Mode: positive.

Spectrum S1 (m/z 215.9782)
DOMINANT (>25%) | 215.978 [precursor]	169.973 [C6H4NOS2+ (loss of CH2O2)]
INTERMEDIATE (5-25%) | 152.016 [C7H6NOS+ (loss of O2S)]	134.006 [C7H4NS+ (loss of H2O3S)]	106.029 [C6H4NO+ (loss of CH2O2S2)]	153.979 [C6H4NS2+ (loss of CH2O3)]	201.079	151.937	200.831
MINOR (<5%) | 159.844
What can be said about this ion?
Tentatively 2-Benzothiazolesulfonic acid, O=S(=O)(O)c1nc2ccccc2s1 (C7H5NO3S2, [M+H]+). Likely class: Benzothiazoles. It comes off at 124 s.
Ranked candidates for C7H5NO3S2 [M+H]+: 0.58 2-Benzothiazolesulfonic acid, O=S(=O)(O)c1nc2ccccc2s1; 0.42 none of these

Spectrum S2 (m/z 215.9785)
DOMINANT (>25%) | 215.979 [precursor]
INTERMEDIATE (5-25%) | 134.006 [C7H4NS+ (loss of H2O3S)]	169.974 [C6H4NOS2+ (loss of CH2O2)]	80.948	152.016 [C7H6NOS+ (loss of O2S)]	151.938	153.978 [C6H4NS2+ (loss of CH2O3)]	91.912	84.960	164.196	116.928	70.982
MINOR (<5%) | 64.969 [HO2S+ (loss of C7H5NOS)]
Best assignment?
Likely 2-Benzothiazolesulfonic acid, O=S(=O)(O)c1nc2ccccc2s1 (C7H5NO3S2, [M+H]+). It comes off at 154 s.
Ranked candidates for C7H5NO3S2 [M+H]+: 0.77 2-Benzothiazolesulfonic acid, O=S(=O)(O)c1nc2ccccc2s1; 0.23 none of these

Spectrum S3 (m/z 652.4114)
DOMINANT (>25%) | 89.060 [C4H9O2+]	133.086 [C6H13O3+]
INTERMEDIATE (5-25%) | 177.113 [C8H17O4+]	563.038	618.902	348.745	612.283	98.116	350.038	87.044 [C4H7O2+]	74.934	58.020
Best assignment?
Likely HO-PEG14-OH, OCCOCCOCCOCCOCCOCCOCCOCCOCCOCCOCCOCCOCCOCCO (C28H58O15, [M+NH4]+). Likely class: Organooxygen compounds. It comes off at 178 s.
Ranked candidates for C28H58O15 [M+NH4]+: 0.83 HO-PEG14-OH, OCCOCCOCCOCCOCCOCCOCCOCCOCCOCCOCCOCCOCCOCCO; 0.17 none of these

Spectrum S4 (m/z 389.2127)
DOMINANT (>25%) | 90.019 [C2H4NO3+]	89.060 [C4H9O2+]	133.086 [C6H13O3+]
INTERMEDIATE (5-25%) | 87.044 [C4H7O2+]	91.910	237.977	259.861	164.996	174.960	59.976
Identity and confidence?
Ion C14H33N2O10+, likely [M+NH4]+ of C14H29NO10; structure open. It comes off at 193 s.
Ranked candidates for C14H29NO10 [M+NH4]+: 0.14 O=[N+]([O-])OCCOCCOCCOCCOCCOCCOCCO (in silico); 0.86 none of these

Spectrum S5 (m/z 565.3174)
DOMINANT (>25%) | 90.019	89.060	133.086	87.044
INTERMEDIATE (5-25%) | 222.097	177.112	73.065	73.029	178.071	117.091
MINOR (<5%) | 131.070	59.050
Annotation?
Formula: undetermined. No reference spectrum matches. It comes off at 218 s.

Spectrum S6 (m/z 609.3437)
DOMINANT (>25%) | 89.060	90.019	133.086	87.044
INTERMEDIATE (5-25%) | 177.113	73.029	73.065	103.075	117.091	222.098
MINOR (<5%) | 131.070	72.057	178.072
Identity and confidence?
Formula: undetermined. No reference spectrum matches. It comes off at 222 s.

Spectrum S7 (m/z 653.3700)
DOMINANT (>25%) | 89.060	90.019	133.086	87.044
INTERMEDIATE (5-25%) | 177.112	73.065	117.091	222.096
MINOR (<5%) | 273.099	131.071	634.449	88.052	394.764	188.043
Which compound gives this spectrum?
Formula: undetermined. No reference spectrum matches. It comes off at 226 s.

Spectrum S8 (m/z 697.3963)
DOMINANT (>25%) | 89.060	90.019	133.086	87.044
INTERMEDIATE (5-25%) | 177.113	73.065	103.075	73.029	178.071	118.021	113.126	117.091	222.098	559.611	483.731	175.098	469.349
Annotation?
Formula: undetermined. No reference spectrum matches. It comes off at 230 s.

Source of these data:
Instrument: Q Exactive
Sample: run type: blank
Dataset: ONR Primary - Rat - fecal
